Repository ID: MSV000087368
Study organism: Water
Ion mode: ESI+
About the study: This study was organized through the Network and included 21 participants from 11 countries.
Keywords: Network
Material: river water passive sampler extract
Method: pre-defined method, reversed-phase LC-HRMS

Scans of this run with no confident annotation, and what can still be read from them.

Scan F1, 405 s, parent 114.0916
114.092 100 C6H12NO+ (precursor)
55.055 36 C4H7+ loss of C2H5NO
69.071 30 C5H9+ loss of CH3NO
79.055 7 C6H7+ loss of H2O + NH3
97.102 7
96.081 5 C6H10N+ loss of H2O
58.066 5 C3H8N+ loss of C3H4O
97.065 1 C6H9O+ loss of NH3
58.030 1
86.061 1
68.050 1
70.074 1
Interpretation: Likely Caprolactam, OC1=NCCCCC1 (C6H11NO, [M+H]+).
Structure candidates for C6H11NO [M+H]+, most likely first: Caprolactam, OC1=NCCCCC1: 0.79 | other: 0.21

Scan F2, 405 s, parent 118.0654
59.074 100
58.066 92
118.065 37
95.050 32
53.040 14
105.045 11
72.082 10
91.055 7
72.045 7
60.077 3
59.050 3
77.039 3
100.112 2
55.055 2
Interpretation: Composition C8H8N+; not identified further.

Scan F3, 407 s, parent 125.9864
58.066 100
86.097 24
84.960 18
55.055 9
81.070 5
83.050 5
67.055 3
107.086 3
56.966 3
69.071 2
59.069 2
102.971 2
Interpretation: Not annotated.

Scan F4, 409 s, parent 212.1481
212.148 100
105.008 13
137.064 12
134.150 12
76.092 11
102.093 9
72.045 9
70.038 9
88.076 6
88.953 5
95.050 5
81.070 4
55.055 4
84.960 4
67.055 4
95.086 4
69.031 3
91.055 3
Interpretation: Fragments with one fitting formula: 95.086 C7H11+, 81.070 C6H9+.

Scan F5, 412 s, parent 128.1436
128.143 100 C8H18N+ (precursor)
55.055 10 C4H7+ loss of C4H11N
58.066 9 C3H8N+ loss of C5H10
110.097 4
83.086 3 C6H11+ loss of C2H7N
98.097 2 C6H12N+ loss of C2H6
69.070 2 C5H9+ loss of C3H9N
86.097 2 C5H12N+ loss of C3H6
100.113 1 C6H14N+ loss of C2H4
58.029 1
100.076 1
72.082 1 C4H10N+ loss of C4H8
Interpretation: C8H18N+; most likely C8H17N as [M+H]+. No structure assigned.
Structure candidates for C8H17N [M+H]+, most likely first: N-ethylhex-2-en-1-amine, CCCC=CCNCC: 0.21 | N-Ethyl-hexahydro-1H-azepine, CCN1CCCCCC1: 0.05 | N-Ethylcyclohexylamine, CCNC1CCCCC1: 0.03 | other: 0.71

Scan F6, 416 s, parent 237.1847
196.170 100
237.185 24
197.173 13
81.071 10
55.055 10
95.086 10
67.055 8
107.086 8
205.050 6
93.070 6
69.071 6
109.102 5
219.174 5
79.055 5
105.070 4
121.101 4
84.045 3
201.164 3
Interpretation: C15H25O2+; most likely C15H24O2 as [M+H]+. No structure assigned. Much of the strong signal is not assigned to this ion.

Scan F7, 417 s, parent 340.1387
85.065 100 C5H9O+
87.045 41 C4H7O2+
71.050 20 C4H7O+
149.023 8 C8H5O3+
89.060 7 C4H9O2+
219.065 5 C12H11O4+
86.069 4
100.112 3
105.070 2
305.174 2
59.061 2
Interpretation: C16H22NO7+; most likely C16H18O7 as [M+NH4]+. No structure assigned.

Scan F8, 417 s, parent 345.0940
345.094 100 C16H18NaO7+ (precursor)
261.037 31 C11H10NaO6+ loss of C5H8O
327.199 6
100.112 6
113.021 5 C3H6NaO3+
85.065 4 C5H9O+
275.052 4 C12H12NaO6+ loss of C4H6O
105.070 4 C8H9+
67.055 4 C5H7+
91.055 3 C7H7+
327.162 2
93.070 2 C7H9+
326.212 2
262.040 2
133.086 2 C6H13O3+
95.050 2 C6H7O+
207.101 2
59.061 2
Interpretation: C16H18NaO7+; most likely C16H18O7 as [M+Na]+. No structure assigned.
